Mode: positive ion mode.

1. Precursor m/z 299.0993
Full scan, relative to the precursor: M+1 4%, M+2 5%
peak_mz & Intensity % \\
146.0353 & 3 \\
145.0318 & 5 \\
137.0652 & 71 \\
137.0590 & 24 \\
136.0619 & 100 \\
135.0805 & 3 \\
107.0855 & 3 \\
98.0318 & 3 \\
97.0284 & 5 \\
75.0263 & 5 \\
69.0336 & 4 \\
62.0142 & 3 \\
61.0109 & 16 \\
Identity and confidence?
Likely 5'-methylthioadenosine, CSCC1OC(n2cnc3c(N)ncnc32)C(O)C1O (C11H15N5O3S, [M+H]+). Likely class: 5'-deoxyribonucleosides. What was isolated is the M+1 isotope of that ion. Retention 530 s.

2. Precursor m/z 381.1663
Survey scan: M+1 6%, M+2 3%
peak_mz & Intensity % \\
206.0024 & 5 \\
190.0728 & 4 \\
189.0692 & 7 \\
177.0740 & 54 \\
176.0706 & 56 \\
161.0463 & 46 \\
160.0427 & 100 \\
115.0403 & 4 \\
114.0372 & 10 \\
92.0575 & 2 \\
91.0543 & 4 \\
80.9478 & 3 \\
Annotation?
Composition C18H30KO6+; not identified further. This ion alone may not settle the call. Some main peaks are unassigned, so the spectrum may be mixed. Retention 556 s.

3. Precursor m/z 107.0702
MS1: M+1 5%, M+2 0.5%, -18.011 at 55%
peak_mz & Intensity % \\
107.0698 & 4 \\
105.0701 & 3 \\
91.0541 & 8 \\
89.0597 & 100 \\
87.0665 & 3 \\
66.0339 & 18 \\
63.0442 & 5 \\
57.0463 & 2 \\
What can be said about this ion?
[M+H]+ of C4H10O3; a weak lead is Diethylene glycol, OCCOCCO or something close to it. Likely class: Organooxygen compounds. Retention 512 s.
Candidates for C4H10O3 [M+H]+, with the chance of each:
Diethylene glycol, OCCOCCO: 46%
something else: 54%
Assigned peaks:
63.0442 C2H7O2+ (C2H4O lost)
89.0597 C4H9O2+ (H2O lost)
107.0698 C4H11O3+ precursor

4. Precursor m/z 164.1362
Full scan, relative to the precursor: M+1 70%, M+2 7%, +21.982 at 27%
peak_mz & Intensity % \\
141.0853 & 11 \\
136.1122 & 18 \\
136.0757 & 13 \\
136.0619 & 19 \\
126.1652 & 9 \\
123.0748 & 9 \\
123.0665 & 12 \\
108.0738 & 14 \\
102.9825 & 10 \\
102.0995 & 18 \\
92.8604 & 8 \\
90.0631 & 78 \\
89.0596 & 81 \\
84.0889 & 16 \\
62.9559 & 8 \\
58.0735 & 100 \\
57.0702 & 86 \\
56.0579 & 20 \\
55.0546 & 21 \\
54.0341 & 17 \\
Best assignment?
Neutral losses: C4H8 to 108.0738. No formula scored well. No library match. Retention 538 s.

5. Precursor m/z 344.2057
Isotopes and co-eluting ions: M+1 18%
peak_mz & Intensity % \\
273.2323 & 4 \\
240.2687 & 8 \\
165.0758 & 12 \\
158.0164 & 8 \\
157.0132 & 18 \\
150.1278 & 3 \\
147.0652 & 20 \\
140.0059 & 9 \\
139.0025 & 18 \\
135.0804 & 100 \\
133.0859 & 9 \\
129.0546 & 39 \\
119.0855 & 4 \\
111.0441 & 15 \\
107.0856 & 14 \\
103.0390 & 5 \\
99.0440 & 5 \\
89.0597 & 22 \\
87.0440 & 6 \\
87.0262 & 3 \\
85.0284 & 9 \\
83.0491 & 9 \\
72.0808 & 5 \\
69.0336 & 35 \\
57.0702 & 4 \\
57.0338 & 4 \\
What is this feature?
Likely formula C17H26O6 ([M+NH4]+, ion C17H30NO6+). Retention 544 s.
Assigned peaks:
69.0336 C4H5O+
83.0491 C5H7O+
85.0284 C4H5O2+
87.0440 C4H7O2+
89.0597 C4H9O2+
99.0440 C5H7O2+
103.0390 C4H7O3+
107.0856 C8H11+
111.0441 C6H7O2+
129.0546 C6H9O3+
133.0859 C6H13O3+
135.0804 C9H11O+
147.0652 C6H11O4+
157.0132 C6H5O5+
165.0758 C6H13O5+

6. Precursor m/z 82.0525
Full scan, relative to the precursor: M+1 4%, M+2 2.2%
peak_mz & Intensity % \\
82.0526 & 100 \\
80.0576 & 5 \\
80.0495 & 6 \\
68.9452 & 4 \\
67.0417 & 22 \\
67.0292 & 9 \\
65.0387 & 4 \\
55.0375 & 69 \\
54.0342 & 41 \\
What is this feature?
Low-mass fragments fit 67.0292 C3H3N2+, 54.0342 C3H4N+. No formula scored well. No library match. Retention 541 s.

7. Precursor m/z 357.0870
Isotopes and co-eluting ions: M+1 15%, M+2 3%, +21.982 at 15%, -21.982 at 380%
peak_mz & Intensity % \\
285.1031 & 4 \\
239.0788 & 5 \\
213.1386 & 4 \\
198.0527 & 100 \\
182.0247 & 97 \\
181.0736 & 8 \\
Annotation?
Likely Penicillin G, CC1(C)SC2C(NC(=O)Cc3ccccc3)C(=O)N2C1C(=O)O or a close isomer (C16H18N2O4S, [M+Na]+). Likely class: Peptidomimetics. Retention 556 s.
Candidates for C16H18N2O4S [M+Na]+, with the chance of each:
Penicillin G, CC1(C)SC2C(NC(=O)Cc3ccccc3)C(=O)N2C1C(=O)O: 89%
something else: 11%
Assigned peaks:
181.0736 C10H10N2Na+
182.0247 C6H9NNaO2S+
198.0527 C10H9NNaO2+
213.1386 C14H17N2+
239.0788 C12H12N2NaO2+
285.1031 C14H18N2NaOS+ (C2O3 lost)

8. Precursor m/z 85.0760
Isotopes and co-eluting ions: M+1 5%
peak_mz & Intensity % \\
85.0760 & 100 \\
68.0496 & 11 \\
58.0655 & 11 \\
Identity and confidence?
Likely formula C4H8N2 ([M+H]+, ion C4H9N2+). Retention 522 s.
Candidates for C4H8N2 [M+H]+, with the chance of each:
4-aminobutanenitrile, N#CCCCN: 6%
2-methylpropane-1,3-diimine, CC(C=N)C=N: 4%
something else: 90%
Assigned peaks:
58.0655 C3H8N+ (HCN lost)
68.0496 C4H6N+ (NH3 lost)
85.0760 C4H9N2+ precursor

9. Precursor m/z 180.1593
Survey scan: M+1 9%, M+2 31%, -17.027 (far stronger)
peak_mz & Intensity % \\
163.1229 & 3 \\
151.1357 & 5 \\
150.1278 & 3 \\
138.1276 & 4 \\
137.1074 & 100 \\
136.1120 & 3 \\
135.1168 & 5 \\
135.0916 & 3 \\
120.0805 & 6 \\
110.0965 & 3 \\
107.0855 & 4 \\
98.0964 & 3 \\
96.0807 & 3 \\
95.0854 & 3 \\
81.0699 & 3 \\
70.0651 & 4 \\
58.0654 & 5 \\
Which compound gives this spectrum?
No formula scored well. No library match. Retention 542 s.

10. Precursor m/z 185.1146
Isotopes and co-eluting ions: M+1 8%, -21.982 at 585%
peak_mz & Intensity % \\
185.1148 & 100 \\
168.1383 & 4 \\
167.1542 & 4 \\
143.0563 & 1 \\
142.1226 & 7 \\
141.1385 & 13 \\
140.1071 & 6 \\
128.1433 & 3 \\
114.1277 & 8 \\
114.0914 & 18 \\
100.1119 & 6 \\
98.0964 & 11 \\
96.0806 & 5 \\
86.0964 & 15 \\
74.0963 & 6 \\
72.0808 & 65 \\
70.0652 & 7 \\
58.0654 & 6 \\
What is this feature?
Low-mass fragments fit 140.1071 C8H14NO+, 114.0914 C6H12NO+, 74.0963 C4H12N+. No formula scored well. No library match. Retention 492 s.

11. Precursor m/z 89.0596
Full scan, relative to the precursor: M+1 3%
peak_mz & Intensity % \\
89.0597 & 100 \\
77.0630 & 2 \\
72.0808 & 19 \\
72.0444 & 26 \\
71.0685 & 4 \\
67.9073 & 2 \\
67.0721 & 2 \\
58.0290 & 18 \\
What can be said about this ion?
Low-mass fragments fit 58.0290 C2H4NO+. No formula scored well. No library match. Retention 496 s.

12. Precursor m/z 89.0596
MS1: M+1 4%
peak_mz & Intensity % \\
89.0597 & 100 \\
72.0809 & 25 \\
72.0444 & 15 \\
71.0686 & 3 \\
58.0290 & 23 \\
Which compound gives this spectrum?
Tentative composition C4H9O2+. Possibly formed in the source. Retention 524 s.

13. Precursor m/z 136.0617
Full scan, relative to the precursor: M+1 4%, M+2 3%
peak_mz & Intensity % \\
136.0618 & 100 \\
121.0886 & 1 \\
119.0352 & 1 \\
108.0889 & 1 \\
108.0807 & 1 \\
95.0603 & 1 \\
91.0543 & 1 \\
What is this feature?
Composition C5H6N5+; not identified further. A better scan would help confirm this. Retention 530 s.

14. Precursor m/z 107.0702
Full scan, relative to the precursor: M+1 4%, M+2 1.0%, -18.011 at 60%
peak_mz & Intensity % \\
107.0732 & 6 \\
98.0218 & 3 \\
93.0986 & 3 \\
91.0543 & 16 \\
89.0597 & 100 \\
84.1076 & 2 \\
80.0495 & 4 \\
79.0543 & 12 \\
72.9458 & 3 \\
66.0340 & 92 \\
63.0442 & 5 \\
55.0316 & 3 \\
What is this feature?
Likely Diethylene glycol, OCCOCCO (C4H10O3, [M+H]+). Retention 491 s.

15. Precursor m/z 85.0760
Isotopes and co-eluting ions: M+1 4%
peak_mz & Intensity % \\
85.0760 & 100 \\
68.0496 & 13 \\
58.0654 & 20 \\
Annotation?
Likely formula C4H8N2 ([M+H]+, ion C4H9N2+). Retention 546 s.
Candidates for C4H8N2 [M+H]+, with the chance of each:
4-aminobutanenitrile, N#CCCCN: 6%
2-methylpropane-1,3-diimine, CC(C=N)C=N: 4%
something else: 90%
Assigned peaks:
58.0654 C3H8N+ (HCN lost)
68.0496 C4H6N+ (NH3 lost)
85.0760 C4H9N2+ precursor

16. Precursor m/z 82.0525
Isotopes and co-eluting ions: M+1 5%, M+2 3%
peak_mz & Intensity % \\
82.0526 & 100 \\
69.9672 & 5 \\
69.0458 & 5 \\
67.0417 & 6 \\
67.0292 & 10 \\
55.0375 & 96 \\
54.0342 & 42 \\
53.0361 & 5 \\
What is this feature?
Low-mass fragments fit 67.0292 C3H3N2+, 54.0342 C3H4N+. No formula scored well. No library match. Retention 489 s.

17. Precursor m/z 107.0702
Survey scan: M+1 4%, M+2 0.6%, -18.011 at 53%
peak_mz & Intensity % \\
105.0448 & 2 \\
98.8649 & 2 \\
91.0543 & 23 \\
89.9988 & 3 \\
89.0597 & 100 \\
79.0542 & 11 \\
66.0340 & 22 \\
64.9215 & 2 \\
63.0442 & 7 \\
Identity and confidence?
Likely Diethylene glycol, OCCOCCO (C4H10O3, [M+H]+). Likely class: Organooxygen compounds. Retention 541 s.
Candidates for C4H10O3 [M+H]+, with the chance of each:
Diethylene glycol, OCCOCCO: 75%
something else: 25%
Assigned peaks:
63.0442 C2H7O2+ (C2H4O lost)
89.0597 C4H9O2+ (H2O lost)

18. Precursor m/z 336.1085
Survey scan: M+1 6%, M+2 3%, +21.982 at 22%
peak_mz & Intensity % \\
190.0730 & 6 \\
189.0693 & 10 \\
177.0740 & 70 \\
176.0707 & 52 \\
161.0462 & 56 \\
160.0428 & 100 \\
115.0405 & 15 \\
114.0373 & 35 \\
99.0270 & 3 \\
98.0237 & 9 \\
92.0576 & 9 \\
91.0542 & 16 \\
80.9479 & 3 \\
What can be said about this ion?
Composition C16H19N2O4S+; not identified further. Likely class: Peptidomimetics. What was isolated is the M+1 isotope of that ion. Retention 558 s.

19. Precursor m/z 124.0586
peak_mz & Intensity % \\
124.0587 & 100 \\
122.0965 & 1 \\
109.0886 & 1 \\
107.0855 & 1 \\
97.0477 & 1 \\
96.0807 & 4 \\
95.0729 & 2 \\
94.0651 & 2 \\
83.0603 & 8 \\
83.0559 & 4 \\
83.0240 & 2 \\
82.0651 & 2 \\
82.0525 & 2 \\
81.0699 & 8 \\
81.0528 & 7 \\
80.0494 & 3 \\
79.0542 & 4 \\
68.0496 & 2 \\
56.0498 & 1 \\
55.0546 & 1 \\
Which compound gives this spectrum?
Neutral losses: HNCO to 81.0528. No formula scored well. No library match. The spectrum may be mixed. Retention 499 s.

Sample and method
Organism: Mus musculus
MS platform: Thermo Exactive Plus Orbitrap
Method: HILIC, positive mode
Material: bone marrow-derived macrophages
Time: 9 h
Treatment: cystine starvation
Genotype: wild type
Sample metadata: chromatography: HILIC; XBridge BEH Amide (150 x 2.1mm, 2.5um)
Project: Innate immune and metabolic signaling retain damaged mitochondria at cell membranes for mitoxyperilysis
